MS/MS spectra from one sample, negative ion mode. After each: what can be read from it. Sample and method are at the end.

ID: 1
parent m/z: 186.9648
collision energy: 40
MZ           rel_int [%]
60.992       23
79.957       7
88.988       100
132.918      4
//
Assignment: Reads as inorganic or metal-containing ion. This scan alone may not settle the call. Estimated probability 0.78. Eluted at 263 s.

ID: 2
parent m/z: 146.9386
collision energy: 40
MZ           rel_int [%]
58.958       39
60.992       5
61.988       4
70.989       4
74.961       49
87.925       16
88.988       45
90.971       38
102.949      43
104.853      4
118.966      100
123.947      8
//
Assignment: Reads as inorganic or metal-containing ion. Estimated probability 0.80. The spectrum may be mixed. Eluted at 263 s.

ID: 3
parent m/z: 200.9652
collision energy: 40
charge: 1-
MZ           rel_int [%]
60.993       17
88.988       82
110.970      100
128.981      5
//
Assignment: Reads as inorganic or metal-containing ion. Estimated probability 0.80. Eluted at 263 s.

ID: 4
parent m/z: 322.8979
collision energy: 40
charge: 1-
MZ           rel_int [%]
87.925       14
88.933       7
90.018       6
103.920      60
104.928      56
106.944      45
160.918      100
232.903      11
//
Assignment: Reads as inorganic or metal-containing ion. Estimated probability 0.80. Eluted at 263 s.

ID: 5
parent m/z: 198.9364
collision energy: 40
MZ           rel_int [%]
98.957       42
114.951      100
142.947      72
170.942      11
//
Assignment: Reads as inorganic or metal-containing ion. This scan alone may not settle the call. Estimated probability 0.78. Eluted at 264 s.

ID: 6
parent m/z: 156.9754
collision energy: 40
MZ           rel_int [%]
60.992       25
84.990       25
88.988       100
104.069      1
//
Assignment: Reads as magnesium adduct ion (MgC5H2O3Na-). Estimated probability 0.51. Eluted at 264 s.

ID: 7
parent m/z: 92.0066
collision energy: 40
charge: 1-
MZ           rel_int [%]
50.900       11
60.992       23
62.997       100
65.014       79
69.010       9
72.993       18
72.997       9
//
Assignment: Not annotated. Eluted at 264 s.

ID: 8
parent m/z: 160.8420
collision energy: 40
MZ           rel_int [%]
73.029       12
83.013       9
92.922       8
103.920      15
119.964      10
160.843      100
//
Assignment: Reads as inorganic or metal-containing ion. This scan alone may not settle the call. Estimated probability 0.78. Eluted at 265 s.

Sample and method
Organism or sample type: Canis lupus familiaris
Acquired on: Thermo Q Exactive Orbitrap
Preparation in this study: Serum (100 µL) precipitated with 8:1:1 acetonitrile:methanol:acetone, dried, reconstituted in 0.1% formic acid; reversed-phase C18-PFP UHPLC, Q Exactive Orbitrap, positive and negative ESI separate injections.
Material: serum
Sample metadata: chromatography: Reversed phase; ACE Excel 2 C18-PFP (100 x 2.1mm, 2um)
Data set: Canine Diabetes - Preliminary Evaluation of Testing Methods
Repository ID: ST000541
